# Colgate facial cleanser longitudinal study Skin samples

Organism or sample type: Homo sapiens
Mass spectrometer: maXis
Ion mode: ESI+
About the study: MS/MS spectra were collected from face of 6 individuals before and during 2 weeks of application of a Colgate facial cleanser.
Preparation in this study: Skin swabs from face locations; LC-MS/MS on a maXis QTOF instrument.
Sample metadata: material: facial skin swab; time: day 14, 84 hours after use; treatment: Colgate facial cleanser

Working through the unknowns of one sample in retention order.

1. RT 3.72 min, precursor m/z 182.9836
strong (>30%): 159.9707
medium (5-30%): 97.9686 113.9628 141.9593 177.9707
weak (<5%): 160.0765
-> Reads as inorganic or metal-containing ion.

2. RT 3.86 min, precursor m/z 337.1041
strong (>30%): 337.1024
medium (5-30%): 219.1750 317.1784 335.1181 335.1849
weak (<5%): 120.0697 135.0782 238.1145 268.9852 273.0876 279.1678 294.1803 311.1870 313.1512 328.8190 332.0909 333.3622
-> Ion formula probably C18H18NaO5+. This ion alone may not settle the call.

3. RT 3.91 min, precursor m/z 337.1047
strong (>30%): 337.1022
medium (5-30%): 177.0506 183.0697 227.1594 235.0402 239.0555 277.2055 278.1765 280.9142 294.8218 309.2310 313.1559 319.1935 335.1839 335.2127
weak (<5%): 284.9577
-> Ion formula probably C18H18NaO5+. This ion alone may not settle the call.

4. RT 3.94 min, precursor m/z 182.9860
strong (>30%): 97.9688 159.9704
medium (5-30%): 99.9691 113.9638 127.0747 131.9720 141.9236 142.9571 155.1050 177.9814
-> Reads as inorganic or metal-containing ion.

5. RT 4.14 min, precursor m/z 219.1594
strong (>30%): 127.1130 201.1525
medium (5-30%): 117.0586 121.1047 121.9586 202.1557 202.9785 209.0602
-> Ion formula C11H23O4+; adduct and structure open. This scan alone may not settle the call.

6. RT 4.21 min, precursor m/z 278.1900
strong (>30%): 278.1900 [C20H24N+ (precursor)]
medium (5-30%): 191.0871 233.1323 [C18H17+]
weak (<5%): 91.0535 [C7H7+] 105.0693 [C8H9+] 113.1324 [C8H17+] 117.0695 [C9H9+] 149.0334 178.0793 179.0836 190.0809 192.0906 193.0977 203.0861 204.0907 205.1022 [C16H13+] 215.0919 218.1112 219.1109 219.1401 234.1378 239.1033
-> Ion formula C20H24N+; adduct and structure open. This scan alone may not settle the call.

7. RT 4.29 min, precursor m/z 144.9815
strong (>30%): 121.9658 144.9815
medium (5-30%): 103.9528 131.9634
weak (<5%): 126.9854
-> Reads as inorganic or metal-containing ion.

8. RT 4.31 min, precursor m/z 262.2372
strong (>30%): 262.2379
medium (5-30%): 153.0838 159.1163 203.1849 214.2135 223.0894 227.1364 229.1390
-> Ion formula probably C14H32NO3+. This scan alone may not settle the call.

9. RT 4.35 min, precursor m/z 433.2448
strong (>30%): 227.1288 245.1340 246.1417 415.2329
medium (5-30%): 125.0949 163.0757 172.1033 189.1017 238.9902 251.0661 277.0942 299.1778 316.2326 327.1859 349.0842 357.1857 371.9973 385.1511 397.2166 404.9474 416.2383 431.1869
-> Ion formula probably C21H37O9+. This scan alone may not settle the call.

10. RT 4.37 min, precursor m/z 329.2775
strong (>30%): 226.2162 [C14H28NO+]
medium (5-30%): 82.0739 124.1199 171.1052 207.1303 213.0901 227.2189 230.0583 241.0662 312.1467
weak (<5%): 282.8857 293.1468
-> C18H37N2O3+; most likely C18H36N2O3 as [M+H]+. No structure assigned. This scan alone may not settle the call.

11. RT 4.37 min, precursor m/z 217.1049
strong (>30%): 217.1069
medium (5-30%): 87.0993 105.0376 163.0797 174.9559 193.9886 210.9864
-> Ion formula probably C10H17O5+. This scan alone may not settle the call.

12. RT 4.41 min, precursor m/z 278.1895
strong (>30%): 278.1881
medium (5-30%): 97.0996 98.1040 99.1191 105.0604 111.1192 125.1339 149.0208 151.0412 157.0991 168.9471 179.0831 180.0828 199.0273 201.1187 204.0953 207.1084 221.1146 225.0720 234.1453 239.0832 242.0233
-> Ion formula probably C20H24N+. This scan alone may not settle the call. Much of the strong signal is not assigned to this ion.

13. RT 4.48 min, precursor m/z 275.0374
strong (>30%): 123.0191 [C3H8O3P+] 124.0224 199.0266 [C6H13ClO3P+]
medium (5-30%): 99.0461 201.0243 207.0928 210.9673 256.0429 259.1140 275.0408
-> C9H18Cl2O3P+; most likely C9H17Cl2O3P as [M+H]+. No structure assigned. This scan alone may not settle the call.
Ranked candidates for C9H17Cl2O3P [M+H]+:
- C=C(C)P(=O)(OC(C)CCl)OC(C)CCl, p=33%
- C=CCP(=O)(OCC(C)Cl)OCC(C)Cl, p=4%
- CC=CP(=O)(OCCCCl)OCCCCl, p=3%
- other, p=60%

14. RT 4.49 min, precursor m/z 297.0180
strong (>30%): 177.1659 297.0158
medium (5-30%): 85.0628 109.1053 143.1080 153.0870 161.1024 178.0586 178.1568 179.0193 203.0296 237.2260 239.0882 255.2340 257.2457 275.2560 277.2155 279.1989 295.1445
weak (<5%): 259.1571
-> Ion formula probably C9H17Cl2NaO3P+. This ion alone may not settle the call. Much of the strong signal is not assigned to this ion.

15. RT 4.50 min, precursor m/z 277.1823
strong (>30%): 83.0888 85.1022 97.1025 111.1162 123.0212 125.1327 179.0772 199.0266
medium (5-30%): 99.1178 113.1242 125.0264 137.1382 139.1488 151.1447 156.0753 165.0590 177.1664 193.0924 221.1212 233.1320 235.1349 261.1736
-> Ion formula probably C14H29O3S+. This scan alone may not settle the call.

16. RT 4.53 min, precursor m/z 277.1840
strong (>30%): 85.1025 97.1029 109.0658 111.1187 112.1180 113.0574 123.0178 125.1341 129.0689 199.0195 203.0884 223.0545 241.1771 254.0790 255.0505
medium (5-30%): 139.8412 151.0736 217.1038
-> Ion formula probably C14H29O3S+. This scan alone may not settle the call. Much of the strong signal is not assigned to this ion.

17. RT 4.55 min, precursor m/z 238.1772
strong (>30%): 238.1768 [C12H25NNaO2+ (precursor)]
weak (<5%): 85.1022 [C6H13+] 136.1083 [C7H15NNa+] 193.1500 206.0322
-> Tentatively NAE 10:0, CCCCCCCCCC(=O)NCCO or a related isomer (C12H25NO2, [M+Na]+). Likely class: Organonitrogen compounds. This ion alone may not settle the call.

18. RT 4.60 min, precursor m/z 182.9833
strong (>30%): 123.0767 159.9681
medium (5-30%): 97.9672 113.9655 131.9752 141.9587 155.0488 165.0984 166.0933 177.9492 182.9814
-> Reads as inorganic or metal-containing ion.

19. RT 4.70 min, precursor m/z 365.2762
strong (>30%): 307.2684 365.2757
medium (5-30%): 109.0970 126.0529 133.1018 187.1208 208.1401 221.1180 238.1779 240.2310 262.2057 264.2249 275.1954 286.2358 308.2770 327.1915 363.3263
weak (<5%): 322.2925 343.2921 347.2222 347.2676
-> Ion formula probably C19H38N2NaO3+.

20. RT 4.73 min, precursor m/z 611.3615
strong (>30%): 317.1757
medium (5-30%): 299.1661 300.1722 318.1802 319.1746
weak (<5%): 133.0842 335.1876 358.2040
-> Ion formula probably C28H60NaO8S2+.

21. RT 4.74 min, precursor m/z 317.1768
strong (>30%): 299.1636 [C19H23O3+] 317.1735 [C19H25O4+ (precursor)]
medium (5-30%): 97.1015 [C7H13+] 111.1142 149.0601 [C9H9O2+] 150.0701 165.0493 179.0766 183.0648 [C9H11O4+] 207.1051 221.1172 [C13H17O3+] 235.1391 279.1909 300.1650 301.1532 315.1252 315.2174
weak (<5%): 197.0797 298.2369 313.0865
-> Ion formula probably C19H25O4+. This scan alone may not settle the call.

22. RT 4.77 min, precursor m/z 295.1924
strong (>30%): 83.0870 97.1008 [C7H13+] 111.1177 [C8H15+] 125.1315 [C9H17+]
medium (5-30%): 99.1190 139.1481 [C10H19+] 141.0931 151.0473 165.0547 179.1178 183.0638 193.0872 193.1545 194.0886 195.2119 [C14H27+] 197.0802 207.1015 221.1210 [C10H21O3S+] 252.9615 259.2044 277.1822 [C14H29O3S+] 277.2150
-> Ion formula probably C14H31O4S+. Likely class: Fatty Acyls.
Ranked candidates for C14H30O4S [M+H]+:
- sodium-tetradecyl-sulfate, CCCCC(CC)CCC(CC(C)C)OS(=O)(=O)O, p=11%
- 3-hydroxytetradecane-7-sulfonic acid, CCCCCCCC(CCCC(O)CC)S(=O)(=O)O, p=6%
- 10-hydroxytetradecane-7-sulfonic acid, CCCCCCC(CCC(O)CCCC)S(=O)(=O)O, p=6%
- 2-hydroxytetradecane-7-sulfonic acid, CCCCCCCC(CCCCC(C)O)S(=O)(=O)O, p=5%
- 6-hydroxytetradecane-4-sulfonic acid, CCCCCCCCC(O)CC(CCC)S(=O)(=O)O, p=4%
- other, p=68%
